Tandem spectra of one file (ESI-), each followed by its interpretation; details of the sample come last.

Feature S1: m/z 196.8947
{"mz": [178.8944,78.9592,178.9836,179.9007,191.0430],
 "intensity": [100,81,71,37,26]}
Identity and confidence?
Reads as inorganic or metal-containing ion. Retention 6.6 min. Collision energy 40.

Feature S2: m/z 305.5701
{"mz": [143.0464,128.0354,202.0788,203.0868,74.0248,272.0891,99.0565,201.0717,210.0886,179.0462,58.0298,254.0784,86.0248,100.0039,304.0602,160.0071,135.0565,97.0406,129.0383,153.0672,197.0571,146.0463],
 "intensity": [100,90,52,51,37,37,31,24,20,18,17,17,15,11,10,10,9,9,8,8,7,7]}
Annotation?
Low-mass fragments fit 100.0039 C3H2NO3-, 99.0565 C4H7N2O-, 97.0406 C4H5N2O-, 86.0248 C3H4NO2-, 74.0248 C2H4NO2-, 58.0298 C2H4NO-. The spectrum may be mixed. Retention 6.6 min. Collision energy 40.

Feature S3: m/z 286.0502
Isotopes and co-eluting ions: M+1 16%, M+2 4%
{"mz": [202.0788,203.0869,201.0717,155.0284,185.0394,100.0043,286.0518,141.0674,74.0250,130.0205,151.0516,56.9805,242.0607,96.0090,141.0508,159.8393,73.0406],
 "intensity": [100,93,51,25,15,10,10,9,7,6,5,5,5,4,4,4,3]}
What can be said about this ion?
Ion formula C10H12N3O5S-; adduct and structure open. This ion alone may not settle the call. Much of the strong signal is not assigned to this ion. Retention 6.6 min. Collision energy 40.

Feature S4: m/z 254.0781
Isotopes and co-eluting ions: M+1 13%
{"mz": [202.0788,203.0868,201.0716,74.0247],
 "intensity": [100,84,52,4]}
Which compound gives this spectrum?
Ion formula C10H12N3O5-; adduct and structure open. This ion alone may not settle the call. Much of the strong signal is not assigned to this ion. Retention 6.6 min. Collision energy 40.

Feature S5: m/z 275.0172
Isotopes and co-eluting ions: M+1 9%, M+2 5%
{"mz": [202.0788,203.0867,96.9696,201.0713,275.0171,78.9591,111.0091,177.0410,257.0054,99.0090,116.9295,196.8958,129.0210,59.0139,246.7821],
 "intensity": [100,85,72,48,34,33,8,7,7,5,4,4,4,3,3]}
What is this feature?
Ion formula C6H12O10P-; adduct and structure open. Much of the strong signal is not assigned to this ion. Retention 6.6 min. Collision energy 30.

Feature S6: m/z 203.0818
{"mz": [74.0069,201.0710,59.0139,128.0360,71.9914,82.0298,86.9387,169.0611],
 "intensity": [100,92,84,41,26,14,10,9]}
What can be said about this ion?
Low-mass fragments fit 82.0298 C4H4NO-, 59.0139 C2H3O2-. The spectrum may be mixed. Retention 6.6 min. Collision energy 60.

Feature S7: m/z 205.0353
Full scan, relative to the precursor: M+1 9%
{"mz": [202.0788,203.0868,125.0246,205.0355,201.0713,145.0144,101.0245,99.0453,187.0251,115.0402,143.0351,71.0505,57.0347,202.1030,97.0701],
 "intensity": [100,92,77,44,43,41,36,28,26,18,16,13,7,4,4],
 "ann": ["","","C6H5O3- (CH4O4 lost)","C7H9O7- (precursor)","","C5H5O5- (C2H4O2 lost)","C4H5O3- (C3H4O4 lost)","C5H7O2- (C2H2O5 lost)","C7H7O6- (H2O lost)","C5H7O3- (C2H2O4 lost)","C6H7O4- (CH2O3 lost)","C4H7O- (C3H2O6 lost)","C3H5O- (C4H4O6 lost)","",""]}
Annotation?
Ion formula C7H9O7-; adduct and structure open. Retention 6.6 min. Collision energy 40.

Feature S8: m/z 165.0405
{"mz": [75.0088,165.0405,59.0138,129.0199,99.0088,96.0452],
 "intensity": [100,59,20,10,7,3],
 "ann": ["C2H3O3- (C3H6O3 lost)","C5H9O6- (precursor)","C2H3O2- (C3H6O4 lost)","C5H5O4- (2 H2O lost)","C4H3O3- (CH6O3 lost)",""]}
Identity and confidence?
Tentatively Xylonic acid, O=C(O)C(O)C(O)C(O)CO (C5H10O6, [M-H]-). Likely class: Organooxygen compounds. Retention 6.6 min. Collision energy 40.
Possible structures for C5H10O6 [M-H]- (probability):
  Xylonic acid, O=C(O)C(O)C(O)C(O)CO, p=0.55
  something else, p=0.45

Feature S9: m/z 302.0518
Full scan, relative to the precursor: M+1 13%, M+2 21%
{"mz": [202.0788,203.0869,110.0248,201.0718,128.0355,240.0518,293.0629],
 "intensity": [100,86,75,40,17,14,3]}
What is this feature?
Low-mass fragments fit 128.0355 C5H6NO3-, 110.0248 C5H4NO2-. Retention 6.6 min. Collision energy 40.

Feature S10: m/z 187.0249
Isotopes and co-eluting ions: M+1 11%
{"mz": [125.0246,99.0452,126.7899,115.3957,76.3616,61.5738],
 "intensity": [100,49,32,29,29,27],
 "ann": ["C6H5O3- (CH2O3 lost)","C5H7O2- (C2O4 lost)","","","",""]}
What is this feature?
Ion C7H7O6-, likely [M-H]- of C7H8O6; structure open. Retention 6.6 min. Collision energy 40.

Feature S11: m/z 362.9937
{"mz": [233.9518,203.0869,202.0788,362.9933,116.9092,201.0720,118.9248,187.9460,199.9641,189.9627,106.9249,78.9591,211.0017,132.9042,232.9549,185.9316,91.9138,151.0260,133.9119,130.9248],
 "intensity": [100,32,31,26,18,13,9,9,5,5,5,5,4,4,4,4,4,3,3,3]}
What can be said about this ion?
Reads as inorganic or metal-containing ion. Retention 6.6 min. Collision energy 40.

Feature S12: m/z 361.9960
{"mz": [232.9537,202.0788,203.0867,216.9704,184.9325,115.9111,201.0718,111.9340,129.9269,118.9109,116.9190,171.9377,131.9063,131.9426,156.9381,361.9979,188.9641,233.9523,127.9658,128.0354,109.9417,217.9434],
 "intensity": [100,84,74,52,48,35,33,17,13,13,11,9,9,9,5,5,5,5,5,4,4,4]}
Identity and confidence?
Reads as inorganic or metal-containing ion. Retention 6.6 min. Collision energy 40.

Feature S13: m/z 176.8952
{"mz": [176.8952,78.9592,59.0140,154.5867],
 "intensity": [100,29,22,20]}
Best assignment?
Reads as inorganic or metal-containing ion. This scan alone may not settle the call. Retention 6.7 min. Collision energy 40.

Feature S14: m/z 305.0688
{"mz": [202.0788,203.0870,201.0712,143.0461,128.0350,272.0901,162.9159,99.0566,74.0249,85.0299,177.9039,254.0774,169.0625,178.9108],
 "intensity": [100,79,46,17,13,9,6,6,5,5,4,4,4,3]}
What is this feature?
Reads as multiply charged ion. This ion alone may not settle the call. Retention 6.7 min. Collision energy 40.

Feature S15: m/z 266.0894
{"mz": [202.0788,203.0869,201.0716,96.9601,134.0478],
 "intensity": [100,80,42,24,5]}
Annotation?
Tentative composition C10H12N5O4-. Much of the strong signal is not assigned to this ion. The spectrum may be mixed. Retention 6.7 min. Collision energy 50.

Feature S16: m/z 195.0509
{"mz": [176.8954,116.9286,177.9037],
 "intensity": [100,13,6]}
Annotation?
Tentative composition C6H11O7-. The spectrum may be mixed. Retention 6.8 min. Collision energy 30.

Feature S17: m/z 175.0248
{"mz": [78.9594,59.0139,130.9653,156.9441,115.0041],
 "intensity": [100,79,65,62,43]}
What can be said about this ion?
Ion formula C6H7O6-; adduct and structure open. Much of the strong signal is not assigned to this ion. The spectrum may be mixed. Retention 6.8 min. Collision energy 30.

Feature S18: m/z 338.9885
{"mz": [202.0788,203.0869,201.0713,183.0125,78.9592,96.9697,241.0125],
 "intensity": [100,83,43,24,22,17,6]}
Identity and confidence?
Tentative composition C6H13O12P2-. Much of the strong signal is not assigned to this ion. The spectrum may be mixed. Retention 6.9 min. Collision energy 50.

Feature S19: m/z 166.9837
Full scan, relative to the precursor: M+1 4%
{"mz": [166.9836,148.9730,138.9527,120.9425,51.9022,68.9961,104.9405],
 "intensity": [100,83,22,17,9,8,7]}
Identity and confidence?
Tentative formulas, best first: C4H7O3S2-, score 0.42. Mass differences fit H2O to 148.9730, C2H4 to 138.9527, C2H6O to 120.9425. Retention 6.9 min. Collision energy 40.

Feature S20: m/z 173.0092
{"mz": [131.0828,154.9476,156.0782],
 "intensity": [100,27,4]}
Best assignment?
Tentative composition C6H5O6-. Much of the strong signal is not assigned to this ion. The spectrum may be mixed. Retention 7.0 min. Collision energy 40.

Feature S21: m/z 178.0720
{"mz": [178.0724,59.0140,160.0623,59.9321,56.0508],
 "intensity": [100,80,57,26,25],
 "ann": ["C6H12NO5- (precursor)","C2H3O2- (C4H9NO3 lost)","C6H10NO4- (H2O lost)","","C3H6N- (C3H6O5 lost)"]}
What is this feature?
Ion C6H12NO5-, likely [M-H]- of C6H13NO5; structure open. The spectrum may be mixed. Retention 7.0 min. Collision energy 30.
Possible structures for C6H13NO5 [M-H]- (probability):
  Kanosamine, NC(C(O)C=O)C(O)C(O)CO, p=0.14
  Glucosamine, NC1C(O)OC(CO)C(O)C1O, p=0.05
  2-amino-5-[(1R)-1,2-dihydroxyethyl]oxolane-2,3-diol, NC1(O)OC(C(O)CO)CC1O, p=0.04
  something else, p=0.77

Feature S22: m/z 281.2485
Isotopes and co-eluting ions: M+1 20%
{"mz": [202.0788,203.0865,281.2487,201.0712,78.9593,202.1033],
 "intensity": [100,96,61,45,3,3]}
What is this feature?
Ion formula C18H33O2-; adduct and structure open. Much of the strong signal is not assigned to this ion. Retention 7.1 min. Collision energy 40.

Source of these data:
MS platform: Thermo Orbitrap Exploris 120
Run type: pooled QC
This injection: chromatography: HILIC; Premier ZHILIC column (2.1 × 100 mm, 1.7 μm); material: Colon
Study: In Vivo Metabolic Flux Analysis of Glycolysis and the Pentose Phosphate Pathway Using U-¹³C-Glucose Stable Isotope Tracing
